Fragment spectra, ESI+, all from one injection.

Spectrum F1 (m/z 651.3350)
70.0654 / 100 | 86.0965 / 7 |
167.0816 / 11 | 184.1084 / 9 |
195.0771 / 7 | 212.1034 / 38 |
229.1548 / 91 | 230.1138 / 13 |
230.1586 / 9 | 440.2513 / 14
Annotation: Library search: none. No confident formula. Low-mass fragments fit 167.0816 C8H11N2O2+, 86.0965 C5H12N+, 70.0654 C4H8N+. Retention time: 5.2 min.

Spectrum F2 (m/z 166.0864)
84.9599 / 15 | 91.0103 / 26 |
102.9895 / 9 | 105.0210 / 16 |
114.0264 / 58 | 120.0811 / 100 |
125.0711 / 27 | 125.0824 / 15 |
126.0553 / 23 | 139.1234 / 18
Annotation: C9H12NO2+; most likely C9H11NO2 as [M+H]+. No structure assigned. Retention time: 5.3 min.

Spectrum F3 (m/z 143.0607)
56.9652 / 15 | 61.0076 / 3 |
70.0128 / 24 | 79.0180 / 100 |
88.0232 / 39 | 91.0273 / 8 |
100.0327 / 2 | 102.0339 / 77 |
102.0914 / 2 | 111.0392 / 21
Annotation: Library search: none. No confident formula. Low-mass fragments fit 102.0339 C7H4N+. Retention time: 5.3 min.

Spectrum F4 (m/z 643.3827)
70.0654 / 100 C4H8N+ | 71.0687 / 8 |
86.0966 / 13 C5H12N+ | 110.0205 / 7 |
120.0811 / 11 C8H10N+ | 127.0868 / 11 C6H11N2O+ |
155.0818 / 35 C7H11N2O2+ | 183.1497 / 60 C10H19N2O+ |
184.1536 / 8 | 342.2394 / 26 C17H32N3O4+
Annotation: [M+H]+ of C33H50N6O7; a weak lead is CCC(C)C(NC(=O)C1CCCN1C(=O)C(Cc1ccccc1)NC(=O)C1CCCN1C(=O)CN)C(=O)NC(CC(C)C)C(=O)O or something close to it. Class: Polypeptides. Confidence 0.51. Retention time: 5.3 min.
Structure candidates for C33H50N6O7 [M+H]+, most likely first: CCC(C)C(NC(=O)C1CCCN1C(=O)C(Cc1ccccc1)NC(=O)C1CCCN1C(=O)CN)C(=O)NC(CC(C)C)C(=O)O (0.13) | CCC(C)C(NC(=O)C(NC(=O)C1CCCN1C(=O)C(Cc1ccccc1)NC(=O)C1CCCN1C(=O)CN)C(C)CC)C(=O)O (0.05) | something else (0.82)

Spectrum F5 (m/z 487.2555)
70.0655 / 60 C4H8N+ | 86.0965 / 60 C5H12N+ |
116.0708 / 100 C5H10NO2+ | 117.0742 / 3 |
120.0808 / 5 C8H10N+ | 160.1294 / 3 |
228.0309 / 3 | 229.1549 / 32 C11H21N2O3+ |
231.1135 / 6 C13H15N2O2+ | 393.4490 / 3
Annotation: Tentative composition C25H35N4O6+. Confidence 0.66. Retention time: 5.3 min.
Structure candidates for C25H34N4O6 [M+H]+, most likely first: CC(C)CC(NC(=O)C(Cc1ccccc1)NC(=O)C1CCC(=O)N1)C(=O)N1CCCC1C(=O)O (in silico) (0.14) | something else (0.86)

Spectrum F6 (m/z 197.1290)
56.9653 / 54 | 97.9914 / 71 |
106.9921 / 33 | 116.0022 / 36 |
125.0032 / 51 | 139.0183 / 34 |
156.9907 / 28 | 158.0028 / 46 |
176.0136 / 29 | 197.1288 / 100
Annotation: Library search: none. No confident formula. Retention time: 5.4 min.

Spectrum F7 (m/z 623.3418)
70.0654 / 100 C4H8N+ | 71.0688 / 2 |
167.0816 / 3 | 183.1499 / 3 |
212.1035 / 18 C9H14N3O3+ | 229.1547 / 58 C11H21N2O3+ |
230.1586 / 4 | 281.1497 / 8 C14H21N2O4+ |
309.1448 / 3
Annotation: Tentative composition C29H47N6O9+. Confidence 0.81. Retention time: 5.5 min.

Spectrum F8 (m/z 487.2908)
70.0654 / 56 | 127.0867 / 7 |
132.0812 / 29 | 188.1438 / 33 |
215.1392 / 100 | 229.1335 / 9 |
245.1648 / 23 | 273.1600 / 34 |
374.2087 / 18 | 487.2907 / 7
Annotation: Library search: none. Tentative formulas, best first: C22H45N2NaO6P+, score 0.09. Low-mass fragments fit 132.0812 C9H10N+, 127.0867 C6H11N2O+, 70.0654 C4H8N+. Retention time: 5.5 min.

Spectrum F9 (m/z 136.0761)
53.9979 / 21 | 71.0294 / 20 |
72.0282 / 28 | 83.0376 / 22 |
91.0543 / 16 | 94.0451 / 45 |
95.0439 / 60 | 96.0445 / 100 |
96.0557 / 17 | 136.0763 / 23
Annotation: Ion formula C8H10NO+; adduct and structure open. Retention time: 5.5 min.

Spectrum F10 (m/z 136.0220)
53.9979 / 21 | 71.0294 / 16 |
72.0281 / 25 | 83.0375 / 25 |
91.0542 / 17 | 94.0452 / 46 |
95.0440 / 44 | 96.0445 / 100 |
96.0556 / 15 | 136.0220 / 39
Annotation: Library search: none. No confident formula. Retention time: 5.6 min.

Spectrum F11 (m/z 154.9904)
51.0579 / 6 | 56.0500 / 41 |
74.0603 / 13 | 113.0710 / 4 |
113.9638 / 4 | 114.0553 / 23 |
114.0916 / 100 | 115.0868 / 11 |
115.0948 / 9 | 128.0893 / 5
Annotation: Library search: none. No confident formula. Retention time: 5.6 min.

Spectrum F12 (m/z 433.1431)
171.0443 / 19 | 172.0478 / 2 |
181.0652 / 9 | 199.0761 / 100 C13H11O2+ (piece *C(=O)c1c(OCC)ccc2ccccc12) |
200.0795 / 14
Annotation: [M+H]+ of C21H24N2O6S, probably CCOc1ccc2ccccc2c1C(=O)NC(C(=O)O)C1NC(C(=O)O)C(C)(C)S1. Confidence 0.70. Retention time: 5.9 min.
Structure candidates for C21H24N2O6S [M+H]+, most likely first: CCOc1ccc2ccccc2c1C(=O)NC(C(=O)O)C1NC(C(=O)O)C(C)(C)S1 (0.70) | something else (0.30)

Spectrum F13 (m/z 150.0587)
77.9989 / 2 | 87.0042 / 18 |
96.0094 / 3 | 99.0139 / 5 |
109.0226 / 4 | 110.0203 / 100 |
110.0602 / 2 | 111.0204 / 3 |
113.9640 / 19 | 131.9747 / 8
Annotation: Ion formula C5H12NO2S+; adduct and structure open. Much of the strong signal is not assigned to this ion. Retention time: 6.0 min.

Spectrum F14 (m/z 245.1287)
54.0070 / 13 | 70.0655 / 65 C4H8N+ |
90.1020 / 16 | 120.0811 / 31 C8H10N+ |
146.0948 / 19 | 152.1390 / 19 |
188.0708 / 22 C11H10NO2+ (loss of C3H7N) | 199.8796 / 18 |
212.1367 / 15 | 245.1292 / 100 C14H17N2O2+ (precursor)
Annotation: [M+H]+ of C14H16N2O2; a weak lead is cyclo(L-Phe-D-Pro), O=C1NC(Cc2ccccc2)C(=O)N2CCCC12 or something close to it. Confidence 0.61. Retention time: 6.0 min.
Structure candidates for C14H16N2O2 [M+H]+, most likely first: cyclo(L-Phe-D-Pro), O=C1NC(Cc2ccccc2)C(=O)N2CCCC12 (0.61) | something else (0.39)

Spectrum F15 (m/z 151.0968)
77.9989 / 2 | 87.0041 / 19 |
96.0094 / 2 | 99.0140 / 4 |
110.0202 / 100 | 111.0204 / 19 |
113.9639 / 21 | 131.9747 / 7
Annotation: Tentative composition C6H15O4+. Much of the strong signal is not assigned to this ion. Retention time: 6.0 min.

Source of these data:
Organism: Staphylococcus aureus
Instrument: Q Exactive
Preparation in this study: Culture supernatant sampled every 30 min; reverse-phase C18 LC-MS/MS on a Q Exactive, electrospray positive mode.
Sample: material: culture supernatant; method: C18 reverse phase, positive ESI, Q Exactive; time: 60 min; strain: USA300; medium: RPMI + 10% LB
Title: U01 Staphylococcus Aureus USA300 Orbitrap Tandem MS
Tags: RPMI, CA-MHB, Exometabolomics
Repository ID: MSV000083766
